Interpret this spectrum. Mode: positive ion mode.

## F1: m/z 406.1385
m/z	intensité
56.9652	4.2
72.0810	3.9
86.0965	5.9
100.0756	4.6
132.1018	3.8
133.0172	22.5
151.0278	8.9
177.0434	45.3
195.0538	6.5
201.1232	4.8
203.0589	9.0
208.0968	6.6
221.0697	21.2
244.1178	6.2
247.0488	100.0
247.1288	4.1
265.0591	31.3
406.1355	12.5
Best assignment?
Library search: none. Formula: undetermined. Fragments with one fitting formula: 86.0965 C5H12N+. Retention 0.5 min.

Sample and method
Sample origin: Homo sapiens
Acquired on: Q Exactive
Study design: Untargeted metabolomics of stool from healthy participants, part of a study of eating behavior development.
Method: C18 RP-UHPLC, Q Exactive, positive mode
Material: stool
Clinical group: healthy
Extract: ethanol-water (9:1)
Dataset: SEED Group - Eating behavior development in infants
